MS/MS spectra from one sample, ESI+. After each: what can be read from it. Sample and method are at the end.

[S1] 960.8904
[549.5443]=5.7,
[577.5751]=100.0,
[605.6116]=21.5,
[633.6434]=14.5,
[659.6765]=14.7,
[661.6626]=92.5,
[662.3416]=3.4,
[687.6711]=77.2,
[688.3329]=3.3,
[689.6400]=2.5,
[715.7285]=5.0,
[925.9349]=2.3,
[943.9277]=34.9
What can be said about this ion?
Composition C61H118NO6+; not identified further. A better scan would help confirm this. It comes off at 4333 s.

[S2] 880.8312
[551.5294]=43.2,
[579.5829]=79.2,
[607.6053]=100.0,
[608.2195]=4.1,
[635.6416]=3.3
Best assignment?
Composition C55H110NO6+; not identified further. It comes off at 4365 s.

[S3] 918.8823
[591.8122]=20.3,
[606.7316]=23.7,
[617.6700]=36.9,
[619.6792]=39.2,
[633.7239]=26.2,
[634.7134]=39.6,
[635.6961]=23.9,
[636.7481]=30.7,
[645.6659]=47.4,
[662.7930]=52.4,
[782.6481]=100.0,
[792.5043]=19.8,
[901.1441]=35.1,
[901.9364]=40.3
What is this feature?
Ion formula probably C59H116NO5+. A better scan would help confirm this. It comes off at 4380 s.

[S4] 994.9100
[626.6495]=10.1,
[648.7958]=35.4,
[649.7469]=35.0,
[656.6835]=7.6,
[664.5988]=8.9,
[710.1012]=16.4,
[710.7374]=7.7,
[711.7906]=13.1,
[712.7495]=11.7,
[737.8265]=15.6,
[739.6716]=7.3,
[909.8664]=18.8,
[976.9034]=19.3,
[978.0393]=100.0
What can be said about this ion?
Ion formula probably C65H120NO5+. Another ion of the same compound would help confirm this. It comes off at 4351 s.

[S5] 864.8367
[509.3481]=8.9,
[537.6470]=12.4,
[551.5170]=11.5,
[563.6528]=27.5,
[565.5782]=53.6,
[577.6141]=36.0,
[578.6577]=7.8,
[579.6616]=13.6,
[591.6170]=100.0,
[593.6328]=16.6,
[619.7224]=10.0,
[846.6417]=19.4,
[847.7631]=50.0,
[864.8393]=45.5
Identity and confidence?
Ion formula probably C55H110NO5+. A better scan would help confirm this. It comes off at 4332 s.

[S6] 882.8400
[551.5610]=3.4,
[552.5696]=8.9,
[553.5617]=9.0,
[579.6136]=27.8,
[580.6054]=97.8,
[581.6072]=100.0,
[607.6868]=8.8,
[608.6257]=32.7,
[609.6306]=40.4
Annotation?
Ion formula probably C55H110NO6+. What was isolated is the M+2 isotope of that ion. It comes off at 4382 s.

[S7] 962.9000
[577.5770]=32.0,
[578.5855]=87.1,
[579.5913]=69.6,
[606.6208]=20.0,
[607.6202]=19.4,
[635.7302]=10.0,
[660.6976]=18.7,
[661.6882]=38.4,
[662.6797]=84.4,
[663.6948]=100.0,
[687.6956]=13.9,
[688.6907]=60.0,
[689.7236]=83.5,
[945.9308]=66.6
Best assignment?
Ion formula probably C61H118NO6+. What was isolated is the M+2 isotope of that ion. It comes off at 4340 s.

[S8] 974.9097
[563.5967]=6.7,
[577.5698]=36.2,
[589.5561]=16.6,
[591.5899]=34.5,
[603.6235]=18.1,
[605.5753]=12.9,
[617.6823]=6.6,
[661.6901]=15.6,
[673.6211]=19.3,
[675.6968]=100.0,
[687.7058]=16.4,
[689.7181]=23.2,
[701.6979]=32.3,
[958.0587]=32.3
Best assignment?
Ion formula probably C62H120NO6+. It comes off at 4384 s.

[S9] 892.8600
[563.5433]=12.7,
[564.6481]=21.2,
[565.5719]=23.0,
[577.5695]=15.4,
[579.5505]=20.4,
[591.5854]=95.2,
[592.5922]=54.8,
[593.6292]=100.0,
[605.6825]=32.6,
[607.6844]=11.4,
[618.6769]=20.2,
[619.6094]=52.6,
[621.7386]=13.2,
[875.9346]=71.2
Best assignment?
Ion formula probably C57H112NO5+. What was isolated is the M+2 isotope of that ion. It comes off at 4326 s.

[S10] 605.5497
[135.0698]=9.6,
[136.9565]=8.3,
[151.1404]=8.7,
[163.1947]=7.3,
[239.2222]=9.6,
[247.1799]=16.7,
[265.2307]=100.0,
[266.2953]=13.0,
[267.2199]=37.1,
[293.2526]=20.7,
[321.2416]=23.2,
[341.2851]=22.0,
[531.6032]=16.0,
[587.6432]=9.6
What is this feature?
Composition C39H73O4+; not identified further. A better scan would help confirm this. Some main peaks are unassigned, so the spectrum may be mixed. It comes off at 4353 s.

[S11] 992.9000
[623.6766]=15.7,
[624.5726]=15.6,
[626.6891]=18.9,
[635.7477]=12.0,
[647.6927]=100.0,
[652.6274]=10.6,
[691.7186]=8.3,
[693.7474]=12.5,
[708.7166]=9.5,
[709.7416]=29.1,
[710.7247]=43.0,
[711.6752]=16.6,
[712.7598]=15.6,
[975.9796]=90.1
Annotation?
Ion formula probably C65H118NO5+. A better scan would help confirm this. It comes off at 4364 s.

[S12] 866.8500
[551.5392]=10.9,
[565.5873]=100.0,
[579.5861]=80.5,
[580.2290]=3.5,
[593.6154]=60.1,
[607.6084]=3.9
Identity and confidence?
Ion formula probably C55H112NO5+. A better scan would help confirm this. It comes off at 4341 s.

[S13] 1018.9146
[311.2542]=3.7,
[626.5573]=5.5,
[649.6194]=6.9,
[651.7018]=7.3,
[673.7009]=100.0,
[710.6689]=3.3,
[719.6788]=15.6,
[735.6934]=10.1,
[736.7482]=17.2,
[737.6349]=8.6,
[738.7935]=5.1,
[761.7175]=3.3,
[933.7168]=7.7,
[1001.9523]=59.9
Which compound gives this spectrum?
Ion formula probably C67H120NO5+. Another ion of the same compound would help confirm this. It comes off at 4338 s.

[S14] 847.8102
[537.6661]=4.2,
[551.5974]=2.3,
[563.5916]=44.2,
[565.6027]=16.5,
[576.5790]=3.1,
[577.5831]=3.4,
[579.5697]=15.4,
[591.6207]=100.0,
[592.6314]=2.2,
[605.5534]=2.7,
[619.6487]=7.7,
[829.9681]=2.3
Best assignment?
Ion formula probably C55H107O5+. Another ion of the same compound would help confirm this. Some main peaks are unassigned, so the spectrum may be mixed. It comes off at 4345 s.

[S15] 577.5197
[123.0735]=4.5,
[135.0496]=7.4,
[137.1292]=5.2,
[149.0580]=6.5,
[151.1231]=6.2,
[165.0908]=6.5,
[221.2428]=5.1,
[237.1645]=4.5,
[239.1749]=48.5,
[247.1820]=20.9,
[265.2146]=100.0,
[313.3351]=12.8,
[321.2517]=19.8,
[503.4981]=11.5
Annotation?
Ion formula probably C37H69O4+. A better scan would help confirm this. It comes off at 4355 s.

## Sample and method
Species: Homo sapiens
Acquired on: LTQ Orbitrap Velos
Preparation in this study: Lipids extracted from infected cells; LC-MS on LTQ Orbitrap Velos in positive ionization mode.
Run details: strain: 2B4; treatment: icSARS-CoV delta ORF6 mutant infection; method: lipidomics, positive ionization, LTQ Orbitrap Velos; time: 48 h post-infection; dose: MOI 5; material: cells
Study: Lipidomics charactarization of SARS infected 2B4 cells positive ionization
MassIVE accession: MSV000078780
